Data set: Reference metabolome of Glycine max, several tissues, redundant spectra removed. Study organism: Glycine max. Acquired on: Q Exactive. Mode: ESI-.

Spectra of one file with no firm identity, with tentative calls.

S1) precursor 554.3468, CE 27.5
<peak mz="255.233" i="100"/> [C16H31O2-] <peak mz="480.310" i="27"/> [C23H47NO7P- (loss of C3H6O2)] <peak mz="59.014" i="16"/> [C2H3O2-] <peak mz="78.959" i="5"/> [O3P-] <peak mz="256.237" i="3"/>
-> Likely the lipid LPC 16:0 (C24H50NO7P, [M+CH3COO]-). Confidence 0.75.

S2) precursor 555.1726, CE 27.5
<peak mz="269.046" i="100"/> [C15H9O5-] <peak mz="270.049" i="11"/> <peak mz="555.172" i="10"/> [C25H31O14- precursor] <peak mz="168.006" i="9"/> <peak mz="125.024" i="9"/> [C6H5O3-] <peak mz="271.051" i="7"/> <peak mz="268.038" i="7"/> <peak mz="311.056" i="7"/> <peak mz="149.996" i="4"/> <peak mz="133.029" i="3"/> <peak mz="124.016" i="3"/> <peak mz="85.029" i="3"/>
-> Best ion formula, uncertain: C25H31O14-. Confidence 0.83.

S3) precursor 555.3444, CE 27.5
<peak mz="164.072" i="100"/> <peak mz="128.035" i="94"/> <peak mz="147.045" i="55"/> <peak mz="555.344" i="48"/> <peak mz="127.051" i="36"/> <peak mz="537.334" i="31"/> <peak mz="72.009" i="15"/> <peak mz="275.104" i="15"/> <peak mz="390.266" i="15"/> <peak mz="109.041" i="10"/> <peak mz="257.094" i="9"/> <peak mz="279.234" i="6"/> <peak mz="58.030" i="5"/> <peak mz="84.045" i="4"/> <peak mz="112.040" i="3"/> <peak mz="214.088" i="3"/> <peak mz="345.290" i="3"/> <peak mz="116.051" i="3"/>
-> Neutral losses: H2O to 537.334. Tentative formulas, best first: C32H47N2O6-, score 0.89. The first would be C32H48N2O6 as [M-H]-. Assuming C32H47N2O6-: peaks explained: 537.334 C32H45N2O5-, 390.266 C23H36NO4-, 279.234 C18H31O2-, 275.104 C14H15N2O4-, 257.094 C14H13N2O3-, 164.072 C9H10NO2-, 147.045 C9H7O2-, 128.035 C5H6NO3-, 127.051 C5H7N2O2-, 109.041 C5H5N2O-, 84.045 C4H6NO-, 72.009 C2H2NO2-, 58.030 C2H4NO-. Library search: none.

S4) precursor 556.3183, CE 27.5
<peak mz="281.249" i="100"/> [C18H33O2-] <peak mz="506.326" i="55"/> <peak mz="78.959" i="18"/> <peak mz="224.070" i="8"/> <peak mz="168.043" i="4"/> <peak mz="152.996" i="3"/> <peak mz="507.330" i="2"/>
-> A weak lead: LPC 18:1, C26H52NO7P, [M+Cl]-. Confidence 0.57.

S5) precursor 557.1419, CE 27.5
<peak mz="85.030" i="100"/> [C4H5O2-] <peak mz="191.020" i="40"/> [C6H7O7-] <peak mz="209.031" i="21"/> [C6H9O8-] <peak mz="57.035" i="18"/> [C3H5O-] <peak mz="147.030" i="12"/> [C5H7O5-] <peak mz="59.014" i="10"/> [C2H3O2-] <peak mz="71.014" i="7"/> [C3H3O2-] <peak mz="129.019" i="7"/> [C5H5O4-] <peak mz="111.009" i="6"/> [C5H3O3-] <peak mz="83.014" i="5"/> [C4H3O2-] <peak mz="75.009" i="4"/> [C2H3O3-] <peak mz="119.050" i="4"/> [C8H7O-] <peak mz="55.019" i="4"/> <peak mz="234.092" i="3"/> <peak mz="321.125" i="3"/> <peak mz="365.114" i="3"/> <peak mz="557.142" i="3"/> [C25H30ClO12- precursor] <peak mz="72.993" i="3"/>
-> Best ion formula, uncertain: C25H30ClO12-. Confidence 0.59.

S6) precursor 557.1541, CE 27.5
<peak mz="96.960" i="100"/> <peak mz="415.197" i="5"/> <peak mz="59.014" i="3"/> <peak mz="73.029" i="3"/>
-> Tentative formulas, best first: C21H33O15S-, score 0.10. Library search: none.

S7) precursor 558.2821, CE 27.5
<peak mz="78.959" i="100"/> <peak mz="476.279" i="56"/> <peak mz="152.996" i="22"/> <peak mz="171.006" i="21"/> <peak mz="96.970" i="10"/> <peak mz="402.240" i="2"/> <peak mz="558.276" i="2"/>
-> Tentative formulas, best first: C27H45NO9P-, score 0.40. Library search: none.

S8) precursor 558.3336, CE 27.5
<peak mz="283.264" i="100"/> [C18H35O2-] <peak mz="508.341" i="52"/> <peak mz="78.959" i="19"/> <peak mz="224.070" i="8"/> <peak mz="168.043" i="4"/> <peak mz="152.996" i="3"/>
-> Likely the lipid LPC 18:0 (C26H54NO7P, [M+Cl]-). Confidence 0.85.

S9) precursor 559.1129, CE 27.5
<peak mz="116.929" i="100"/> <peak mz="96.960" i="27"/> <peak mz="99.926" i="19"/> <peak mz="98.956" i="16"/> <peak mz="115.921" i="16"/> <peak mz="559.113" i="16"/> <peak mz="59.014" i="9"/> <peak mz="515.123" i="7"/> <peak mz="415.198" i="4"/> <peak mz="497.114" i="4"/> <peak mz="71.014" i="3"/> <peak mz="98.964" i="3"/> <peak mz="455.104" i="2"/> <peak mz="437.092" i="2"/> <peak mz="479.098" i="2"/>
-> Reads as inorganic or metal-containing ion. Confidence 0.80.

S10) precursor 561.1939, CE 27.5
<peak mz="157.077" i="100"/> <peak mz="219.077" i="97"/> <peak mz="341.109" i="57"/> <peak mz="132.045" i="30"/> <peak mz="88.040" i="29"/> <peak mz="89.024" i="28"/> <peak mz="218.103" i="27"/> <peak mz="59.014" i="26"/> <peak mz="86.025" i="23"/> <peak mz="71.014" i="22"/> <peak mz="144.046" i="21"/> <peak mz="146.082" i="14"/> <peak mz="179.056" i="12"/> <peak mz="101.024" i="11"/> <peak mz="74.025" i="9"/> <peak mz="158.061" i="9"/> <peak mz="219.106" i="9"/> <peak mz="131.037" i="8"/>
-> Tentative formulas, best first: C23H33N2O14-, score 0.81. The first would be C23H34N2O14 as [M-H]-. Assuming C23H33N2O14-: assigned ions: 341.109 C12H21O11-, 219.077 C11H11N2O3-, 218.103 C9H16NO5-, 179.056 C6H11O6-, 158.061 C10H8NO-, 157.077 C10H9N2-, 146.082 C6H12NO3-, 144.046 C9H6NO-, 132.045 C8H6NO-, 101.024 C4H5O3-, 89.024 C3H5O3-, 88.040 C3H6NO2-, 86.025 C3H4NO2-, 74.025 C2H4NO2-, 71.014 C3H3O2-, 59.014 C2H3O2-. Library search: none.

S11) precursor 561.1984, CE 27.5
<peak mz="151.040" i="100"/> [C8H7O3-] <peak mz="136.017" i="81"/> [C7H4O3-•] <peak mz="357.135" i="65"/> [C20H21O6-] <peak mz="309.077" i="12"/> [C18H13O5-] <peak mz="339.124" i="8"/> [C20H19O5-] <peak mz="121.030" i="7"/> [C7H5O2-] <peak mz="59.014" i="6"/> [C2H3O2-] <peak mz="342.112" i="5"/> <peak mz="324.101" i="5"/> <peak mz="73.030" i="3"/> <peak mz="122.038" i="3"/> <peak mz="281.082" i="3"/> <peak mz="137.025" i="3"/> <peak mz="71.014" i="2"/> <peak mz="263.072" i="2"/> <peak mz="101.024" i="2"/> <peak mz="358.139" i="2"/>
-> Likely formula C28H34O12 ([M-H]-, ion C28H33O12-). Confidence 0.99.
Ranked candidates for C28H34O12 [M-H]-: 0.07 COc1cc(C2OCC3C(c4ccc(OC5OC(COC(C)=O)C(O)C(O)C5O)c(OC)c4)OCC23)ccc1O (in silico) | 0.03 COc1cc(C2OCC3C(c4ccc(OC5OC(CO)C(O)C(O)C5OC(C)=O)c(OC)c4)OCC23)ccc1O (in silico) | 0.90 something else

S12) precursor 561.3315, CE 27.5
<peak mz="279.233" i="100"/> [C18H31O2-] <peak mz="504.310" i="72"/> [C25H47NO7P- (loss of C2H3NO)] <peak mz="78.959" i="19"/> [O3P-] <peak mz="152.996" i="8"/> [C3H6O5P-] <peak mz="224.070" i="7"/> [C7H15NO5P-] <peak mz="92.117" i="2"/> <peak mz="180.987" i="2"/>
-> Best ion formula, uncertain: C27H50N2O8P-. Confidence 0.50.
Ranked candidates for C27H51N2O8P [M-H]-: 0.13 CCCCCC=CCC=CCCCCCCCC(=O)OCC(COP(=O)(O)OCCN(C)C)OC(=O)NC (in silico) | 0.87 something else

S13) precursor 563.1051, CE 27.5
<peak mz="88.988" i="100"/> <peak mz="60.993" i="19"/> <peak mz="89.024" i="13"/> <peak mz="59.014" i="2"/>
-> Tentative formulas, best first: C25H23O15-, score 0.82. The first would be C25H24O15 as [M-H]-. Assuming C25H23O15-: main product ions: 89.024 C3H5O3-, 88.988 C2HO4-, 60.993 CHO3-. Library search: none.

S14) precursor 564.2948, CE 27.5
<peak mz="152.996" i="100"/> [C3H6O5P-] <peak mz="78.959" i="52"/> [O3P-] <peak mz="564.295" i="39"/> [C26H47NO10P- precursor] <peak mz="255.233" i="22"/> [C16H31O2-] <peak mz="96.969" i="5"/> [H2O4P-] <peak mz="276.028" i="4"/> <peak mz="308.054" i="4"/> <peak mz="409.238" i="3"/>
-> Likely the lipid PS 20:1 (C26H48NO10P, [M-H]-). Confidence 0.75.

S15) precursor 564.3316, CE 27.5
<peak mz="265.217" i="100"/> [C17H29O2-] <peak mz="490.295" i="60"/> [C24H45NO7P- (loss of C3H6O2)] <peak mz="59.014" i="23"/> [C2H3O2-] <peak mz="78.959" i="23"/> [O3P-] <peak mz="224.069" i="8"/> [C7H15NO5P-] <peak mz="152.996" i="4"/> [C3H6O5P-] <peak mz="168.043" i="4"/> <peak mz="85.029" i="3"/>
-> A weak lead: LPC 17:2, C25H48NO7P, [M+CH3COO]-. Confidence 0.61.
